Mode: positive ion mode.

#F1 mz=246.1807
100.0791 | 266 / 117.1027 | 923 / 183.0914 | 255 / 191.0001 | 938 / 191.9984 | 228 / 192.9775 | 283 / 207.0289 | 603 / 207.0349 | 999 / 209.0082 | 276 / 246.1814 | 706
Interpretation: Fragments with one fitting formula: 117.1027 C5H13N2O+. Eluted at 18.6 min. CE 15.

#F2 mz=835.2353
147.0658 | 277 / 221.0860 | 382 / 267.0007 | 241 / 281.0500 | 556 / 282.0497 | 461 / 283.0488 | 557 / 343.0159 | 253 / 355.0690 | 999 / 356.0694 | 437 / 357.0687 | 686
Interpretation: Fragments with one fitting formula: 147.0658 C6H11O4+. Eluted at 20.4 min. CE 15.

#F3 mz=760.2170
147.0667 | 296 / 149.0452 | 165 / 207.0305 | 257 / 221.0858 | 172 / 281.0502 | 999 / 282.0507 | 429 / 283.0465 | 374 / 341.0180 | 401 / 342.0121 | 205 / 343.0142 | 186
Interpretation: Reads as siloxane background ion. Confidence 0.95. Eluted at 23.5 min. CE 15.

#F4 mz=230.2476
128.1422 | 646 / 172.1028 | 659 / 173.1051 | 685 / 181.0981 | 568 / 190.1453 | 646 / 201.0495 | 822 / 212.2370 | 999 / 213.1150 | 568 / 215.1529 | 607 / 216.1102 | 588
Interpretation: Ion formula probably C14H32NO+. Much of the strong signal is not assigned to this ion. Eluted at 18.5 min. CE 15.

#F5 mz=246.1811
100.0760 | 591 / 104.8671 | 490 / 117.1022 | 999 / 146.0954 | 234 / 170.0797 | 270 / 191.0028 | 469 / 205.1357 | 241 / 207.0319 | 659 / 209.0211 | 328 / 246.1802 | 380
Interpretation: Fragments with one fitting formula: 117.1022 C5H13N2O+, 100.0760 C5H10NO+. Eluted at 22.4 min. CE 15.

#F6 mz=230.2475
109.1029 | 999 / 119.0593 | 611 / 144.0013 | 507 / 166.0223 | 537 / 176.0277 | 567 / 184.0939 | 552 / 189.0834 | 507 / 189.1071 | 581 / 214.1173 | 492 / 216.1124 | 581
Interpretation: Ion formula probably C14H32NO+. Much of the strong signal is not assigned to this ion. Eluted at 24.6 min. CE 15.

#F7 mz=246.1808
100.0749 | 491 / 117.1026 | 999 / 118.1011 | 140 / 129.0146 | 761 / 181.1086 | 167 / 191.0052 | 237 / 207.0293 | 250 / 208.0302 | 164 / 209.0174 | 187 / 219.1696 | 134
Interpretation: Fragments with one fitting formula: 117.1026 C5H13N2O+. Eluted at 23.5 min. CE 15.

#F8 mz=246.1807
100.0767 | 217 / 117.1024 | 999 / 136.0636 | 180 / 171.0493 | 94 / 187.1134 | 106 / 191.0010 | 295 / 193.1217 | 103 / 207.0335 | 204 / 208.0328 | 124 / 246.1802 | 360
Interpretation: Fragments with one fitting formula: 117.1024 C5H13N2O+, 100.0767 C5H10NO+. Eluted at 20.5 min. CE 15.

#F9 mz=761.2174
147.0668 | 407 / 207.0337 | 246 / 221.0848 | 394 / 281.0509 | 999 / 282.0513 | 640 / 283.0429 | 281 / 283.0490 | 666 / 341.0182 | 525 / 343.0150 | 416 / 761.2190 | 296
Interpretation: Fragments with one fitting formula: 147.0668 C7H7N4+. Eluted at 17.3 min. CE 15.

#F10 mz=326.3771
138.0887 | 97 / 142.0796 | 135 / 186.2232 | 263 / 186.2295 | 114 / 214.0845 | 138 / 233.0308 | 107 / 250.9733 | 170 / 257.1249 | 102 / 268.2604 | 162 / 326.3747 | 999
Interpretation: Ion formula probably C22H48N+. The spectrum may be mixed. Eluted at 18.3 min. CE 15.

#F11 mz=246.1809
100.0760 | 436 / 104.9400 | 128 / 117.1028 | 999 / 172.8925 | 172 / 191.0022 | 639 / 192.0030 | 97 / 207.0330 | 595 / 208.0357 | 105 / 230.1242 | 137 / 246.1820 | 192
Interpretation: Fragments with one fitting formula: 117.1028 C5H13N2O+, 100.0760 C5H10NO+. Eluted at 15.8 min. CE 15.

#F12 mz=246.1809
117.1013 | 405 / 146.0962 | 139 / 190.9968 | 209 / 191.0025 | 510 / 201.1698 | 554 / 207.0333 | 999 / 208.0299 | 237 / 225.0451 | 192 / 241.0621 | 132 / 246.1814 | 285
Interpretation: No annotation. Eluted at 17.8 min. CE 15.

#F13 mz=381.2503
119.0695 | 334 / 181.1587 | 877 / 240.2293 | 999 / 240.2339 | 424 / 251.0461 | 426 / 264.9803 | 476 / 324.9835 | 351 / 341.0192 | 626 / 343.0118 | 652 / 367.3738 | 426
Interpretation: Precursor loses C2H8NO4P to 240.2339. Eluted at 24.5 min. CE 15.

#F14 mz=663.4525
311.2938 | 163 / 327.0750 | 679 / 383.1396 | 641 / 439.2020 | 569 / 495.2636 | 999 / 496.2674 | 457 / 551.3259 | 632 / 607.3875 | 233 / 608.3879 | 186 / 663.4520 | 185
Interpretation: The ion is C42H64O4P+. A better scan would help confirm this. Eluted at 16.6 min. CE 15.

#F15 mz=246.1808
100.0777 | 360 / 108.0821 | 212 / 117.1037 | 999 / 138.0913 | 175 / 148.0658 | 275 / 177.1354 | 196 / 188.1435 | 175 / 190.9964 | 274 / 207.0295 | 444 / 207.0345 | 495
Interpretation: No annotation. Eluted at 24.9 min. CE 15.

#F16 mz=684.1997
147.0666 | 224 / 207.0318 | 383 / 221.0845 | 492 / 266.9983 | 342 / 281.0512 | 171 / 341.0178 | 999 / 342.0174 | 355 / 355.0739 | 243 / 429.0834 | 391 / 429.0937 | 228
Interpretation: Reads as siloxane background ion. Confidence 0.95. Eluted at 23.7 min. CE 15.

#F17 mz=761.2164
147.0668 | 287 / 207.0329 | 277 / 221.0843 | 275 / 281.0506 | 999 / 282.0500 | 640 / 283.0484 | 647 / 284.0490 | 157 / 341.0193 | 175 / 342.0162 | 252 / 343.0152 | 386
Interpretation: Fragments with one fitting formula: 147.0668 C7H7N4+. Eluted at 18.4 min. CE 15.

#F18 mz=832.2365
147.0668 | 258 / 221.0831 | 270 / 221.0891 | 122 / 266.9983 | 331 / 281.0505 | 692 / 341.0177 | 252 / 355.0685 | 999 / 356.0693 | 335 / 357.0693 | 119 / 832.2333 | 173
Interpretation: Fragments with one fitting formula: 147.0668 C7H7N4+. Eluted at 21.3 min. CE 15.

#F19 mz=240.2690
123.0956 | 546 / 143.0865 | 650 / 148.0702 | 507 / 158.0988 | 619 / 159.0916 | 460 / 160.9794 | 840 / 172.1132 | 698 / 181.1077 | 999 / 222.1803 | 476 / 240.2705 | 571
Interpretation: No confident match or formula. Eluted at 24.3 min. CE 15.

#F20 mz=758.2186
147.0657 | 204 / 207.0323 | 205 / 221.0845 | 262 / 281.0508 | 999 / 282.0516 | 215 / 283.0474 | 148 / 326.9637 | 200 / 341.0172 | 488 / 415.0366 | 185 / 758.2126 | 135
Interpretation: Reads as siloxane background ion. Confidence 0.95. Eluted at 24.4 min. CE 15.

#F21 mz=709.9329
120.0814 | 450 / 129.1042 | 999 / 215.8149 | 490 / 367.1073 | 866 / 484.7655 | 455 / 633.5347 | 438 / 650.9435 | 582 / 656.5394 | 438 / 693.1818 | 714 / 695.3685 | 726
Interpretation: Fragments with one fitting formula: 120.0814 C8H10N+. Commonly read as 120.0814 (phenylalanine immonium), though other structures fit. The spectrum may be mixed. Eluted at 15.3 min. CE 15.

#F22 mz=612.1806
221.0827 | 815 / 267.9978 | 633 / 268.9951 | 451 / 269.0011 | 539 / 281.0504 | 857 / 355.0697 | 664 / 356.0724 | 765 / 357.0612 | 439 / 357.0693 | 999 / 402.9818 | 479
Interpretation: Unknown. Eluted at 21.5 min. CE 15.

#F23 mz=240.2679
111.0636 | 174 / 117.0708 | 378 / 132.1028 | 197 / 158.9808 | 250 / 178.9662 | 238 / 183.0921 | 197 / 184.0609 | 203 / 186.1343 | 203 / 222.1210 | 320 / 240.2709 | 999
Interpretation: No confident match or formula. The spectrum may be mixed. Eluted at 22.7 min. CE 15.

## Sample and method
Acquired on: Waters SYNAPT G2-S
